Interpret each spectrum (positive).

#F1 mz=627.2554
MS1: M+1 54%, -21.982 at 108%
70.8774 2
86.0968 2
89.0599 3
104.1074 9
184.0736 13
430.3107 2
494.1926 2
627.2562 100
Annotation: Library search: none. No formula scored well. By mass alone: 104.1074 C5H14NO+, 89.0599 C4H9O2+, 86.0968 C5H12N+. Possible markers: 104.1074 (choline), 89.0599 (polyethylene glycol unit). Elutes at 12.9 min. Collision energy 30.

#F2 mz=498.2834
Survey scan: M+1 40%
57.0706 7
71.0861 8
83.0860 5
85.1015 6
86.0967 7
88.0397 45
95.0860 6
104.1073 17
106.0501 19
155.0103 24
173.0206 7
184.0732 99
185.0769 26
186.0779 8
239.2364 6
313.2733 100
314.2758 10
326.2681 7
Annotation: The ion is C22H45NO9P+. Estimated probability 0.95. Elutes at 12.6 min. Collision energy 30.
Peak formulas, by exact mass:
  57.0706: C4H9+
  71.0861: C5H11+
  83.0860: C6H11+
  85.1015: C6H13+
  86.0967: C5H12N+
  88.0397: C3H6NO2+
  95.0860: C7H11+
  104.1073: C5H14NO+
  106.0501: C3H8NO3+
  155.0103: C3H8O5P+
  173.0206: C3H10O6P+
  184.0732: C5H15NO4P+

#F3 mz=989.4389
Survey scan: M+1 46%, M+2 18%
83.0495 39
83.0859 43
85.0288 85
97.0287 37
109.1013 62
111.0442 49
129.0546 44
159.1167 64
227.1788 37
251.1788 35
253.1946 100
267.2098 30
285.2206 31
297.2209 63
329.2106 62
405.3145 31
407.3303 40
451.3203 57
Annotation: Best ion formula, uncertain: C47H73O20S+. Estimated probability 0.54. Elutes at 12.7 min. Collision energy 30.
Peak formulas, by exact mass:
  83.0495: C5H7O+
  83.0859: C6H11+
  85.0288: C4H5O2+
  97.0287: C5H5O2+
  109.1013: C8H13+
  111.0442: C6H7O2+
  129.0546: C6H9O3+
  159.1167: C12H15+
  451.3203: C30H43O3+

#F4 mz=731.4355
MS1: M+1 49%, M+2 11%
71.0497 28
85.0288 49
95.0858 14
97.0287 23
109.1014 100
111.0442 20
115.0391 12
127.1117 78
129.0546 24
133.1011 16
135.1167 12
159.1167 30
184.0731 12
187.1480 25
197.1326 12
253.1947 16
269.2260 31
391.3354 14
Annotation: Best ion formula, uncertain: C41H63O11+. Estimated probability 0.77. Elutes at 12.8 min. Collision energy 30.
Peak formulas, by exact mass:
  71.0497: C4H7O+
  85.0288: C4H5O2+
  95.0858: C7H11+
  97.0287: C5H5O2+
  109.1014: C8H13+
  111.0442: C6H7O2+
  115.0391: C5H7O3+
  127.1117: C8H15O+
  129.0546: C6H9O3+
  133.1011: C10H13+
  135.1167: C10H15+
  159.1167: C12H15+
  184.0731: C9H12O4+•
  187.1480: C14H19+
  197.1326: C15H17+
  253.1947: C19H25+
  269.2260: C20H29+

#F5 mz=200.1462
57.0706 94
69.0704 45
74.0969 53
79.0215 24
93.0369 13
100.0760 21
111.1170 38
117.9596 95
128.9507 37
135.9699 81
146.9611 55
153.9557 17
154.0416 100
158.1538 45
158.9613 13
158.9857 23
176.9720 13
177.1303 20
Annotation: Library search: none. No formula scored well. By mass alone: 111.1170 C8H15+, 74.0969 C4H12N+, 69.0704 C5H9+. The spectrum may be mixed. Elutes at 12.6 min. Collision energy 30.

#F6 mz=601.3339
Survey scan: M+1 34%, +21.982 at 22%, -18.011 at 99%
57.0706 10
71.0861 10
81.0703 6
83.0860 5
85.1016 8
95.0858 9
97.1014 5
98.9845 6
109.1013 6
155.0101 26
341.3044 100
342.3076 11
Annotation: The ion is C27H54O12P+. Elutes at 12.8 min. Collision energy 30.

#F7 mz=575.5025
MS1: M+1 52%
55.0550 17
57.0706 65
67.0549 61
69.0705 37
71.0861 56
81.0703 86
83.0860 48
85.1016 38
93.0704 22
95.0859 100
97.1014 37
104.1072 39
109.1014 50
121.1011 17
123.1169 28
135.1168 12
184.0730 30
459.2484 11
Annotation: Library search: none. No formula scored well. By mass alone: 135.1168 C10H15+, 123.1169 C9H15+, 121.1011 C9H13+, 109.1014 C8H13+, 104.1072 C5H14NO+, 97.1014 C7H13+, 95.0859 C7H11+, 93.0704 C7H9+, 85.1016 C6H13+, 83.0860 C6H11+, 81.0703 C6H9+, 71.0861 C5H11+, 69.0705 C5H9+, 67.0549 C5H7+. Possible markers: 104.1072 (choline). Elutes at 12.9 min. Collision energy 30.

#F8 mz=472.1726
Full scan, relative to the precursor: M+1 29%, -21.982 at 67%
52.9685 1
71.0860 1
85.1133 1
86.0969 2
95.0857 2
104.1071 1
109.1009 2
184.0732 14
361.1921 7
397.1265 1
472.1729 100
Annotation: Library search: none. No formula scored well. By mass alone: 109.1009 C8H13+, 104.1071 C5H14NO+, 95.0857 C7H11+, 86.0969 C5H12N+, 71.0860 C5H11+. Elutes at 12.9 min. Collision energy 30.

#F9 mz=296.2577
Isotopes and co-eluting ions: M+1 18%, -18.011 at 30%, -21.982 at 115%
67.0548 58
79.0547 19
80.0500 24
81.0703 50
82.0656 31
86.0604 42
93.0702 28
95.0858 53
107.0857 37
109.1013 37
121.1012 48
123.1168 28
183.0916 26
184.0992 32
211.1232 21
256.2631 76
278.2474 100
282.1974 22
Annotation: The ion is C18H34NO2+. Estimated probability 0.99. Elutes at 12.7 min. Collision energy 30.
Peak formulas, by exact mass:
  67.0548: C5H7+
  79.0547: C6H7+
  80.0500: C5H6N+
  81.0703: C6H9+
  82.0656: C5H8N+
  86.0604: C4H8NO+
  93.0702: C7H9+
  95.0858: C7H11+
  107.0857: C8H11+
  109.1013: C8H13+
  121.1012: C9H13+
  123.1168: C9H15+

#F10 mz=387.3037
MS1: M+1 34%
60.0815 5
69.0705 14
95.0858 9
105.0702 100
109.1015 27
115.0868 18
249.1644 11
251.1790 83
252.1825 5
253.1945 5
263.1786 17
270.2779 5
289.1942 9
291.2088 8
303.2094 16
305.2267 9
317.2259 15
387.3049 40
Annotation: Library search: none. No formula scored well. By mass alone: 115.0868 C5H11N2O+, 109.1015 C8H13+, 105.0702 C8H9+, 95.0858 C7H11+, 69.0705 C5H9+. Elutes at 12.7 min. Collision energy 30.

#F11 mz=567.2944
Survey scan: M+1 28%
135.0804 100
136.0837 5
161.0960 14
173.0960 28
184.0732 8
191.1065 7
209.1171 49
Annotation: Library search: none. No formula scored well. By mass alone: 161.0960 C11H13O+, 135.0804 C9H11O+. Elutes at 12.8 min. Collision energy 30.

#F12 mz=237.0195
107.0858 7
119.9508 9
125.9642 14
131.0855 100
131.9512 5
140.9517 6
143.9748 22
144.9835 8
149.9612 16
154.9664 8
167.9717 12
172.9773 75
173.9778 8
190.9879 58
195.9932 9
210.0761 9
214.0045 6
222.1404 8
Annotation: Reads as inorganic or metal-containing ion. Estimated probability 0.80. The spectrum may be mixed. Elutes at 12.9 min. Collision energy 30.

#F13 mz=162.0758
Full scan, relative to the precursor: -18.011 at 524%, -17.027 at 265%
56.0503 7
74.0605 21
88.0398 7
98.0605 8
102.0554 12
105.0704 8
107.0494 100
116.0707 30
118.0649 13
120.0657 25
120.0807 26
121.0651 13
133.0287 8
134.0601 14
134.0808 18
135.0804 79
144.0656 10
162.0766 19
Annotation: C6H12NO4+; most likely C6H11NO4 as [M+H]+. No structure assigned. Elutes at 12.5 min. Collision energy 30.

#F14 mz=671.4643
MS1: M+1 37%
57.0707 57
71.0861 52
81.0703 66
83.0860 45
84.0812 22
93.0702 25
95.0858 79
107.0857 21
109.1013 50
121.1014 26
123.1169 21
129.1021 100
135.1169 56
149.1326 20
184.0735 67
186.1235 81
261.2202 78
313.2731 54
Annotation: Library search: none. No formula scored well. By mass alone: 149.1326 C11H17+, 135.1169 C10H15+, 129.1021 C6H13N2O+, 123.1169 C9H15+, 121.1014 C9H13+, 109.1013 C8H13+, 107.0857 C8H11+, 95.0858 C7H11+, 93.0702 C7H9+, 84.0812 C5H10N+, 83.0860 C6H11+, 81.0703 C6H9+, 71.0861 C5H11+. Possible markers: 84.0812 (lysine or pipecolate immonium). Elutes at 12.6 min. Collision energy 30.

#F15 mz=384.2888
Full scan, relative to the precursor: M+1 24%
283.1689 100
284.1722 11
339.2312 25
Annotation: The ion is C25H38NO2+. Elutes at 12.6 min. Collision energy 30.

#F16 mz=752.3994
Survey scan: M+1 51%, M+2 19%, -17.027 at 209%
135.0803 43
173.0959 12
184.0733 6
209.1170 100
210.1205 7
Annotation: C42H58NO11+; most likely C42H54O11 as [M+NH4]+. No structure assigned. Estimated probability 0.86. Elutes at 12.8 min. Collision energy 30.
Candidates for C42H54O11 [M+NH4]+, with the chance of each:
  CC(C)(c1ccc(OCC(O)CO)cc1)c1ccc(OCC(O)COCC(O)COc2ccc(C(C)(C)c3ccc(OCC(O)CO)cc3)cc2)cc1 (in silico): 0.15
  CC(C)(c1ccc(OCC(O)CO)cc1)c1ccc(OCC(O)COC(CO)COc2ccc(C(C)(C)c3ccc(OCC(O)CO)cc3)cc2)cc1: 0.07
  something else: 0.78
Peak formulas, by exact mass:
  135.0803: C9H11O+
  173.0959: C12H13O+
  209.1170: C12H17O3+

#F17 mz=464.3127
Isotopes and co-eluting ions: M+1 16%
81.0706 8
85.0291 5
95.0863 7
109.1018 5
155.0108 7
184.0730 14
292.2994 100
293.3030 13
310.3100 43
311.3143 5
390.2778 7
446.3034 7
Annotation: C23H47NO6P+; most likely C23H46NO6P as [M+H]+. No structure assigned. Elutes at 12.7 min. Collision energy 30.

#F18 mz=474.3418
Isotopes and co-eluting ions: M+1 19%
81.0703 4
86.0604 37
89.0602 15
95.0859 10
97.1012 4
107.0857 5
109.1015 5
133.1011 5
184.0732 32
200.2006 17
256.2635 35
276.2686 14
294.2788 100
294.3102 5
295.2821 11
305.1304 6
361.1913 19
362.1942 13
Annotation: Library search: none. Tentative formulas, best first: C25H48NO7+, score 0.83. Assuming C25H48NO7+: peaks explained: 294.2788 C19H36NO+, 276.2686 C19H34N+, 256.2635 C16H34NO+, 200.2006 C12H26NO+, 133.1011 C10H13+, 109.1015 C8H13+, 107.0857 C8H11+, 97.1012 C7H13+, 95.0859 C7H11+, 86.0604 C4H8NO+, 81.0703 C6H9+. Precursor loses C6H12O6 to 294.2788. Elutes at 12.6 min. Collision energy 30.

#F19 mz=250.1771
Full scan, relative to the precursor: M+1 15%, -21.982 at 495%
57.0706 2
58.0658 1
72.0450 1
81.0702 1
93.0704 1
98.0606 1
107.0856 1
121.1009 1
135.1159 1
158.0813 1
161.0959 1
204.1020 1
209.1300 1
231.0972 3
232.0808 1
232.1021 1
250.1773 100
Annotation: The ion is C13H25NNaO2+. Another ion of the same compound would help confirm this. Elutes at 12.6 min. Collision energy 30.

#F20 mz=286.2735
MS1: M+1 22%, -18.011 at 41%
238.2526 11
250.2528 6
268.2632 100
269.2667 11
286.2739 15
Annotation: C17H36NO2+; most likely C17H35NO2 as [M+H]+. No structure assigned. Estimated probability 0.97. Elutes at 12.8 min. Collision energy 30.
Peak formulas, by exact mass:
  238.2526: C16H32N+ (CH4O2 lost)
  250.2528: C17H32N+ (2 H2O lost)
  268.2632: C17H34NO+ (H2O lost)
  286.2739: C17H36NO2+ (precursor)

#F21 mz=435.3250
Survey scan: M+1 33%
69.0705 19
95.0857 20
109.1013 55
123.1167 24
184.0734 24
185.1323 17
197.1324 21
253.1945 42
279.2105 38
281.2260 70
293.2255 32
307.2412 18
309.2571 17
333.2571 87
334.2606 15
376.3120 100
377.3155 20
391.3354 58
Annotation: Best ion formula, uncertain: C30H43O2+. Elutes at 12.8 min. Collision energy 30.

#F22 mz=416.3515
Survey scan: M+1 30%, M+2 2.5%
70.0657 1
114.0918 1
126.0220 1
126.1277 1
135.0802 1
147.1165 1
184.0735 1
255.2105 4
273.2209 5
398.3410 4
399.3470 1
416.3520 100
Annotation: [M+H]+ of C27H45NO2, probably Tomatidine, CC1CCC2(NC1)OC1CC3C4CCC5CC(O)CCC5(C)C4CCC3(C)C1C2C. Estimated probability 0.86. Elutes at 12.8 min. Collision energy 30.
Candidates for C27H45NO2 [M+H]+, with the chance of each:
  Tomatidine, CC1CCC2(NC1)OC1CC3C4CCC5CC(O)CCC5(C)C4CCC3(C)C1C2C: 0.86
  something else: 0.14
Peak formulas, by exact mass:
  70.0657: C4H8N+
  114.0918: C6H12NO+
  126.1277: C8H16N+
  135.0802: C9H11O+
  147.1165: C11H15+
  255.2105: C19H27+
  273.2209: C19H29O+
  416.3520: C27H46NO2+ (precursor)

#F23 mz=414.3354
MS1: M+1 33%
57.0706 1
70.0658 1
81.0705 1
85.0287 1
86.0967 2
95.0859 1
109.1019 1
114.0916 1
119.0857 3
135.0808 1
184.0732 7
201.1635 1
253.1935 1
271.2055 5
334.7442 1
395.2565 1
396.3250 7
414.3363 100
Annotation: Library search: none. No formula scored well. By mass alone: 135.0808 C9H11O+, 119.0857 C9H11+, 114.0916 C6H12NO+, 109.1019 C8H13+, 95.0859 C7H11+, 86.0967 C5H12N+, 85.0287 C4H5O2+, 81.0705 C6H9+, 70.0658 C4H8N+. Elutes at 12.7 min. Collision energy 30.

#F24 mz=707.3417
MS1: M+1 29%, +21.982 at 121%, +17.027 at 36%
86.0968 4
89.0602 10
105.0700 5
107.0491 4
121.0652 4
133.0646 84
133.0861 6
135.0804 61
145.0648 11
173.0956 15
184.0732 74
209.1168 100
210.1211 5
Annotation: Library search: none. No formula scored well. By mass alone: 135.0804 C9H11O+, 133.0861 C6H13O3+, 133.0646 C9H9O+, 105.0700 C8H9+, 89.0602 C4H9O2+. Elutes at 12.8 min. Collision energy 30.

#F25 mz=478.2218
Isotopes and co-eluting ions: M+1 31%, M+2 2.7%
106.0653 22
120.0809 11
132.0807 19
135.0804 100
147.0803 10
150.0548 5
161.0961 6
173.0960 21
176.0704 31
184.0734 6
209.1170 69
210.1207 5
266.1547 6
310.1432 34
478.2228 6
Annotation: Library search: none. No formula scored well. By mass alone: 150.0548 C8H8NO2+, 147.0803 C10H11O+, 135.0804 C9H11O+, 132.0807 C9H10N+, 120.0809 C8H10N+, 106.0653 C7H8N+. Elutes at 12.7 min. Collision energy 30.

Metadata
Organism: Mus musculus
MS platform: Thermo Q Exactive Orbitrap
Study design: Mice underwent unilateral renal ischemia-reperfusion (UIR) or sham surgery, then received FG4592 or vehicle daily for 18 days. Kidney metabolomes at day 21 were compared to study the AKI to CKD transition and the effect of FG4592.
Material: kidney
Method: positive mode
Treatment: unilateral ischemia-reperfusion (UIR)
Strain: C57BL/6
Time: day 21 after surgery
Data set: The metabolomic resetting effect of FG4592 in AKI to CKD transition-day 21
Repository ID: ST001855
